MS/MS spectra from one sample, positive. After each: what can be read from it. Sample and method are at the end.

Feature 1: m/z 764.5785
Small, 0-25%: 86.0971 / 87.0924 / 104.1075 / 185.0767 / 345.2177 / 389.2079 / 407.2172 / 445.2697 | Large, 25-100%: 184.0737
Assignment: Tentatively the lipid PS O-35:0 (C41H82NO9P, [M+H]+). It comes off at 14.6 min.

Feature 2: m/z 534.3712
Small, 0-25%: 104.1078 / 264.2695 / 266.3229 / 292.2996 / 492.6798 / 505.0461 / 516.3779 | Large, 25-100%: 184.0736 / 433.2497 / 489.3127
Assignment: Formula candidates: C31H53NO4P+ 0.77. Top candidate: [M+H]+ of C31H52NO4P. Assuming C31H53NO4P+: assigned ions: 489.3127 C29H46O4P+, 433.2497 C25H38O4P+, 292.2996 C20H38N+, 264.2695 C18H34N+, 104.1078 C5H14NO+. It comes off at 14.8 min.

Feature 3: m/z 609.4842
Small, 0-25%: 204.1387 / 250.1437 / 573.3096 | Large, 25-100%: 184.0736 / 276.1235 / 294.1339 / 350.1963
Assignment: Formula candidates: C35H65N2O6+ 0.43. It comes off at 14.8 min.

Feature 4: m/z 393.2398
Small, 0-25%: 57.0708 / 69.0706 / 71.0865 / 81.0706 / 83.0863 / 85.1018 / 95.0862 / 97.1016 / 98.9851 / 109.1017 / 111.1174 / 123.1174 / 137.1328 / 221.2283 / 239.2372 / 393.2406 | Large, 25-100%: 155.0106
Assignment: Tentative composition C19H38O6P+. Likely class: Glycerophospholipids. It comes off at 14.9 min.
Chance of each structure for C19H37O6P [M+H]+: CPA(16:0/0:0), CCCCCCCCCCCCCCCC(=O)OCC1COP(=O)(O)O1 (0.27); not listed (0.73)
Annotated peaks: m/z 57.0708 C4H9+; m/z 71.0865 C5H11+; m/z 81.0706 C6H9+; m/z 83.0863 C6H11+; m/z 95.0862 C7H11+; m/z 97.1016 C7H13+; m/z 109.1017 C8H13+; m/z 123.1174 C9H15+; m/z 155.0106 C3H8O5P+; m/z 239.2372 C16H31O+; m/z 393.2406 C19H38O6P+ precursor

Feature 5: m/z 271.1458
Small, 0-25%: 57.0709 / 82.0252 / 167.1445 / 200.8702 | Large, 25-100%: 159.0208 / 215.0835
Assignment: C14H24O3P+; most likely C14H23O3P as [M+H]+. No structure assigned. Likely class: Benzene and substituted derivatives. It comes off at 14.9 min.
Chance of each structure for C14H23O3P [M+H]+: (2,4-ditert-butylphenyl) dihydrogen phosphite, CC(C)(C)c1ccc(OP(O)O)c(C(C)(C)C)c1 (0.19); not listed (0.81)
Annotated peaks: m/z 57.0709 C4H9+; m/z 159.0208 C6H8O3P+; m/z 215.0835 C10H16O3P+ (C4H8 lost)

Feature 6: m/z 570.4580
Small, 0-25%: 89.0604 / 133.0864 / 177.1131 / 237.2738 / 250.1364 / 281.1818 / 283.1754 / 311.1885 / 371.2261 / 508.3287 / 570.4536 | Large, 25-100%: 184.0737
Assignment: Low-mass fragments fit 133.0864 C6H13O3+, 89.0604 C4H9O2+. It comes off at 14.9 min.

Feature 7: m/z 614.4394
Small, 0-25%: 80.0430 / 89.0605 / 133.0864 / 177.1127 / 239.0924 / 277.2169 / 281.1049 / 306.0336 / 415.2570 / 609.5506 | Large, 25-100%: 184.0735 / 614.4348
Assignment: Low-mass fragments fit 133.0864 C6H13O3+, 89.0605 C4H9O2+. Possible markers: 133.0864 (polyethylene glycol unit). It comes off at 14.9 min.

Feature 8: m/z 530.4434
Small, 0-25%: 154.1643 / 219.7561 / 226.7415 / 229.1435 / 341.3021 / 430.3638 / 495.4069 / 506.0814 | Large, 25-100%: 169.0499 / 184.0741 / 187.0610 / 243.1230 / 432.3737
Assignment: Losses from the precursor: H2O + NH3 to 495.4069. Low-mass fragments fit 169.0499 C8H9O4+. It comes off at 15.0 min.

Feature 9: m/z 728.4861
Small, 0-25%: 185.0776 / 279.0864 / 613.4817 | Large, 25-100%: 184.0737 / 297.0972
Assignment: Probably PS O-33:4, C39H70NO9P, as [M+H]+. It comes off at 15.1 min.
Annotated peaks: m/z 279.0864 C14H15O6+

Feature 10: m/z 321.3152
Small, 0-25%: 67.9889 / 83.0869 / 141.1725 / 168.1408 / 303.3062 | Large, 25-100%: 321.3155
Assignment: Tentative composition C22H41O+. It comes off at 15.2 min.
Annotated peaks: m/z 303.3062 C22H39+ (H2O lost); m/z 321.3155 C22H41O+ precursor

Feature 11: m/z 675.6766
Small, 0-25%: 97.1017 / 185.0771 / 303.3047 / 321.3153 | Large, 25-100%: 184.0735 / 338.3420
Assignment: Tentatively the lipid FA 22:1 amide (C22H43NO, [2M+H]+). Another ion of the same compound would help confirm this. It comes off at 15.3 min.
Annotated peaks: m/z 303.3047 C22H39+; m/z 321.3153 C22H41O+; m/z 338.3420 C22H44NO+

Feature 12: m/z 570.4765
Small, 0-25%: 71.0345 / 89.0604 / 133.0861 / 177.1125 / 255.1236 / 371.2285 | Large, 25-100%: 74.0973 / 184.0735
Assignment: Low-mass fragments fit 133.0861 C6H13O3+, 89.0604 C4H9O2+. Possible markers: 133.0861 (polyethylene glycol unit). It comes off at 15.3 min.

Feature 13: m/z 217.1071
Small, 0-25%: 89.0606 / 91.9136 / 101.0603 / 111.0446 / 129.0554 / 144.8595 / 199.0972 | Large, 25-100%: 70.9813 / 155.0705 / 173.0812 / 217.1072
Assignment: [M+H]+ of C10H16O5; best candidate, uncertain: Lactone G (AA-DEG), O=C1CCCCC(=O)OCCOCCO1. A better scan would help confirm this. It comes off at 15.6 min.
Chance of each structure for C10H16O5 [M+H]+: Lactone G (AA-DEG), O=C1CCCCC(=O)OCCOCCO1 (0.58); not listed (0.42)
Annotated peaks: m/z 89.0606 C4H9O2+; m/z 101.0603 C5H9O2+; m/z 111.0446 C6H7O2+; m/z 129.0554 C6H9O3+ (C4H8O2 lost); m/z 155.0705 C8H11O3+ (C2H6O2 lost); m/z 173.0812 C8H13O4+ (C2H4O lost); m/z 199.0972 C10H15O4+ (H2O lost); m/z 217.1072 C10H17O5+ precursor

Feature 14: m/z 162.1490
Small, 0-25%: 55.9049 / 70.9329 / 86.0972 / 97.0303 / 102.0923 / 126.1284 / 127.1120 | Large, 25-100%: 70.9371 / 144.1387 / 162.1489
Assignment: C8H20NO2+; most likely C8H19NO2 as [M+H]+. No structure assigned. It comes off at 15.6 min.
Chance of each structure for C8H19NO2 [M+H]+: 1-[1-hydroxypropan-2-yl(methyl)amino]butan-2-ol, CCC(O)CN(C)C(C)CO (0.10); 1-[(3-hydroxy-2-methylpropyl)amino]butan-2-ol, CCC(O)CNCC(C)CO (0.05); 2-(dimethylamino)-3-methylpentane-1,3-diol, CCC(C)(O)C(CO)N(C)C (0.05); not listed (0.80)
Annotated peaks: m/z 86.0972 C5H12N+ (C3H8O2 lost); m/z 102.0923 C5H12NO+ (C3H8O lost); m/z 126.1284 C8H16N+ (2 H2O lost); m/z 127.1120 C8H15O+ (H2O + NH3 lost); m/z 144.1387 C8H18NO+ (H2O lost); m/z 162.1489 C8H20NO2+ precursor

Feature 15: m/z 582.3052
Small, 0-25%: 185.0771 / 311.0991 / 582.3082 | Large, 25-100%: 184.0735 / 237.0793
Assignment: No annotation. It comes off at 15.7 min.

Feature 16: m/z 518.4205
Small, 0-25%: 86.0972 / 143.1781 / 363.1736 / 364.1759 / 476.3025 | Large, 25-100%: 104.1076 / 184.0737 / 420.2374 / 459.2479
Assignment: Low-mass fragments fit 104.1076 C5H14NO+, 86.0972 C5H12N+. Possible markers: 104.1076 (choline). It comes off at 15.7 min.

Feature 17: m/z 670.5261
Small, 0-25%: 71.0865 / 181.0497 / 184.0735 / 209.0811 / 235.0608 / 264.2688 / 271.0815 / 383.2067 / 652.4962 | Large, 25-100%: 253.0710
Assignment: Tentative composition C38H72NO8+. It comes off at 15.7 min.
Annotated peaks: m/z 181.0497 C9H9O4+; m/z 209.0811 C11H13O4+; m/z 253.0710 C12H13O6+; m/z 264.2688 C18H34N+; m/z 271.0815 C12H15O7+

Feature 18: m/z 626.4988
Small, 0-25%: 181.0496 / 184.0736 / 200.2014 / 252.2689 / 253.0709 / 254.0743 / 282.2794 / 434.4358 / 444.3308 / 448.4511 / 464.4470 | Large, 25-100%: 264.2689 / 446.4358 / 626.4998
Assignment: Probably HexCer 30:1;O2, C36H69NO8, as [M+H-H2O]+. It comes off at 15.7 min.
Annotated peaks: m/z 253.0709 C12H13O6+; m/z 264.2689 C18H34N+; m/z 282.2794 C18H36NO+; m/z 434.4358 C29H56NO+; m/z 446.4358 C30H56NO+; m/z 448.4511 C30H58NO+; m/z 464.4470 C30H58NO2+; m/z 626.4998 C36H68NO7+ precursor

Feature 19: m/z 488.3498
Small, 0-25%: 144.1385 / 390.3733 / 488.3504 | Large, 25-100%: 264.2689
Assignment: Probably CerP 26:1;O2, C26H52NO6P, as [M+H-H2O]+. It comes off at 15.8 min.
Annotated peaks: m/z 264.2689 C18H34N+; m/z 390.3733 C26H48NO+ (H3PO4 lost); m/z 488.3504 C26H51NO5P+ precursor

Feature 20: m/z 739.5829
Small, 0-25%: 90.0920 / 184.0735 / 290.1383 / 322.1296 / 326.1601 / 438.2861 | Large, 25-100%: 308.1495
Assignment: Formula candidates: C42H79N2O8+ 0.58. Assuming C42H79N2O8+: main product ions: 438.2861 C24H40NO6+, 326.1601 C16H24NO6+, 308.1495 C16H22NO5+. It comes off at 15.9 min.

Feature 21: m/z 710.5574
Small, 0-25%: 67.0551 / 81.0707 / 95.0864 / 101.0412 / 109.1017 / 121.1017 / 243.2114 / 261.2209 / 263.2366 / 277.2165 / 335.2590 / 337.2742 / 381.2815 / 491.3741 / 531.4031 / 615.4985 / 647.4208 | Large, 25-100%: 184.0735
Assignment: Low-mass fragments fit 109.1017 C8H13+, 81.0707 C6H9+. It comes off at 15.9 min.

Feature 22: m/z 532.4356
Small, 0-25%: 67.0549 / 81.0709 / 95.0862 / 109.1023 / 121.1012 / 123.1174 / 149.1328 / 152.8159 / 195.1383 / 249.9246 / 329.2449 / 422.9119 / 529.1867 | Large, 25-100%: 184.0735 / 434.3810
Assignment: Low-mass fragments fit 149.1328 C11H17+, 123.1174 C9H15+, 121.1012 C9H13+, 95.0862 C7H11+, 67.0549 C5H7+. It comes off at 15.9 min.

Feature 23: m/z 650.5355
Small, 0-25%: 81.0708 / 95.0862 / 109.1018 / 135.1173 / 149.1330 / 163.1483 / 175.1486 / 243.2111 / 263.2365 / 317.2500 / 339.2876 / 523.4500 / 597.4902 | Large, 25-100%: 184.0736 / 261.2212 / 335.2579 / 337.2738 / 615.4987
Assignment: Losses from the precursor: H2O + NH3 to 615.4987. Formula candidates: C39H72NO6+ 0.87. Top candidate: [M+NH4]+ of C39H68O6. Assuming C39H72NO6+: main product ions: 615.4987 C39H67O5+, 597.4902 C39H65O4+, 337.2738 C21H37O3+, 335.2579 C21H35O3+, 261.2212 C18H29O+, 243.2111 C18H27+, 163.1483 C12H19+, 149.1330 C11H17+, 95.0862 C7H11+. It comes off at 16.0 min.

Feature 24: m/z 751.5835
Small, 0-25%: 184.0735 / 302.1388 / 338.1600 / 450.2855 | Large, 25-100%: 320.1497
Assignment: Formula candidates: C43H79N2O8+ 0.76. Assuming C43H79N2O8+: fragment formulas: 450.2855 C25H40NO6+, 338.1600 C17H24NO6+, 320.1497 C17H22NO5+, 302.1388 C17H20NO4+. It comes off at 16.1 min.

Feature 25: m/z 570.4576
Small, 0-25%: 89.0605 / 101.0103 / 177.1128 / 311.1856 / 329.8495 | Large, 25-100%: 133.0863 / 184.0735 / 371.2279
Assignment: Low-mass fragments fit 133.0863 C6H13O3+, 89.0605 C4H9O2+. Possible markers: 133.0863 (polyethylene glycol unit), 89.0605 (polyethylene glycol unit). It comes off at 16.1 min.

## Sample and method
Acquired on: Q Exactive
Preparation in this study: Mouse whole brain chloroform lipid extract diluted 3x; reverse phase LC, Q Exactive, positive electrospray, MS/MS with inclusion list at several collision energies.
Study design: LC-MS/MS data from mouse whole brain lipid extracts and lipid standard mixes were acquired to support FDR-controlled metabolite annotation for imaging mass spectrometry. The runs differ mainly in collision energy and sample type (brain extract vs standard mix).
Sample: material: lipid standard mix; run type: standard
Study: MetaboLights MTBLS378 - GNPS FDR-controlled metabolite annotation for high-resolution imaging mass spectrometry imaging MS (LC-MS assay)
Keywords: GNPS Metabolomics MetaboLights
